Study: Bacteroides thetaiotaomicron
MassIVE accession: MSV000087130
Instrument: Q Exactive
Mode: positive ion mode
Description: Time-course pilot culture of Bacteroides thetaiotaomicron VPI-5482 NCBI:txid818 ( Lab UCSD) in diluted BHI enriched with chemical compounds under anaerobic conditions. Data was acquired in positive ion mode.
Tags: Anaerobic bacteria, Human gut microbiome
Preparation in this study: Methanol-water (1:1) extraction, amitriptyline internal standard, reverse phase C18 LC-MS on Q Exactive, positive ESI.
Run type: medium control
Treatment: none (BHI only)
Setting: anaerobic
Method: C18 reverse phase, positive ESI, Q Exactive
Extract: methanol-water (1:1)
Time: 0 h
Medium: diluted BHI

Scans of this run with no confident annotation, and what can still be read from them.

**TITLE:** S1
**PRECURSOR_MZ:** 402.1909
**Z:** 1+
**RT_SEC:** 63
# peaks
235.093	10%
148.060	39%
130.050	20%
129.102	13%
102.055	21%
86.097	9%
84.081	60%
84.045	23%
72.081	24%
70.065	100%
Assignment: Low-mass fragments fit 130.050 C5H8NO3+, 102.055 C4H8NO2+, 86.097 C5H12N+, 84.081 C5H10N+, 84.045 C4H6NO+, 72.081 C4H10N+, 70.065 C4H8N+. Possible markers: 84.081 (lysine or pipecolate immonium), 84.045 (glutamate or glutamine fragment), 70.065 (proline immonium). No confident formula. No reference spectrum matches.

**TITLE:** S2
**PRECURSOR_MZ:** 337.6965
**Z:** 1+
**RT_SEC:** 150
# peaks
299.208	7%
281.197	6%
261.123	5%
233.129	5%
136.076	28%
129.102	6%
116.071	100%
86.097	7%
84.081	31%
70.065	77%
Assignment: Low-mass fragments fit 116.071 C5H10NO2+, 86.097 C5H12N+, 84.081 C5H10N+, 70.065 C4H8N+. Possible markers: 84.081 (lysine or pipecolate immonium), 70.065 (proline immonium). No confident formula. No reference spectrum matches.

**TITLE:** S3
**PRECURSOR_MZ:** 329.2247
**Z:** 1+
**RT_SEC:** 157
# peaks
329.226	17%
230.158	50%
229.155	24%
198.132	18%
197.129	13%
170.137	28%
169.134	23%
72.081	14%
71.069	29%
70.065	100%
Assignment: Low-mass fragments fit 72.081 C4H10N+, 70.065 C4H8N+. Possible markers: 70.065 (proline immonium). No confident formula. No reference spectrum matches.

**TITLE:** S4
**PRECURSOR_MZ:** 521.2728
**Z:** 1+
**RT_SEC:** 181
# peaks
261.123	34%
245.113	30%
229.119	14%
201.123	30%
129.102	24% <C6H13N2O+>
102.055	12% <C4H8NO2+>
86.097	7% <C5H12N+>
84.081	14% <C5H10N+>
72.081	100% <C4H10N+>
70.065	53% <C4H8N+>
Assignment: Best ion formula, uncertain: C22H38N6NaO7+. Another ion of the same compound would help confirm this. Estimated probability 0.62.

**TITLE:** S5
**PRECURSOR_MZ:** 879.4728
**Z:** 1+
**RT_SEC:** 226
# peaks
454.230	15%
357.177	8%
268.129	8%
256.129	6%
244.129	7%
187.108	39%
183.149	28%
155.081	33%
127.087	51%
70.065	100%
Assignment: Low-mass fragments fit 70.065 C4H8N+. Possible markers: 70.065 (proline immonium). No confident formula. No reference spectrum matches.

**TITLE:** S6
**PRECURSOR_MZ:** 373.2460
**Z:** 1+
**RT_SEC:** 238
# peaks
243.134	7% <C11H19N2O4+>
242.150	37% <C11H20N3O3+>
225.123	12% <C11H17N2O3+>
208.097	6%
197.129	5% <C10H17N2O2+>
132.102	9% <C6H14NO2+>
131.118	26% <C6H15N2O+>
86.097	100% <C5H12N+>
84.045	7% <C4H6NO+>
70.065	10% <C4H8N+>
Assignment: [M+H]+ of C17H32N4O5; a weak lead is Gln-Leu-Ile, CCC(C)C(NC(=O)C(CC(C)C)NC(=O)C(N)CCC(N)=O)C(=O)O or something close to it. Estimated probability 0.51.

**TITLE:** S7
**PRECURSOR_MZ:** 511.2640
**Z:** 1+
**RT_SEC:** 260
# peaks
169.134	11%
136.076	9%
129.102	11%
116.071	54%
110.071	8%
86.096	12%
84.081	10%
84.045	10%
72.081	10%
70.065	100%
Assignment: Low-mass fragments fit 116.071 C5H10NO2+, 86.096 C5H12N+, 84.081 C5H10N+, 84.045 C4H6NO+, 72.081 C4H10N+, 70.065 C4H8N+. Possible markers: 70.065 (proline immonium). Tentative formulas, best first: C25H39N2O9+, score 0.08. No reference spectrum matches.

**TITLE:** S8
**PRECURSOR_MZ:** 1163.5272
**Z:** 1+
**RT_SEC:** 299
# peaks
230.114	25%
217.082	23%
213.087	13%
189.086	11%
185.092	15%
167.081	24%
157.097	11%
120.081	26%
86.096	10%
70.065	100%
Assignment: Low-mass fragments fit 120.081 C8H10N+, 86.096 C5H12N+, 70.065 C4H8N+. Possible markers: 120.081 (phenylalanine immonium), 70.065 (proline immonium). No confident formula. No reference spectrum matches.

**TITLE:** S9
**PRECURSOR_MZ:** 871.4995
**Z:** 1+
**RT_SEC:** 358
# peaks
344.181	31%
227.102	23%
217.134	28% <C13H17N2O+>
199.108	25% <C9H15N2O3+>
185.165	14% <C10H21N2O+>
183.149	18% <C10H19N2O+>
155.082	15% <C7H11N2O2+>
120.081	13% <C8H10N+>
86.097	17% <C5H12N+>
70.065	100% <C4H8N+>
Assignment: Best ion formula, uncertain: C43H67N8O11+. This scan alone may not settle the call. Estimated probability 0.56.

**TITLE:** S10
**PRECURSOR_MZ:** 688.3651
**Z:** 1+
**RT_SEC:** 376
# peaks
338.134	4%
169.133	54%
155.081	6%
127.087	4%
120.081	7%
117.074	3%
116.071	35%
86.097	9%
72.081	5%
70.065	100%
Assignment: Low-mass fragments fit 120.081 C8H10N+, 116.071 C5H10NO2+, 86.097 C5H12N+, 72.081 C4H10N+, 70.065 C4H8N+. Possible markers: 70.065 (proline immonium). No confident formula. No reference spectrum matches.
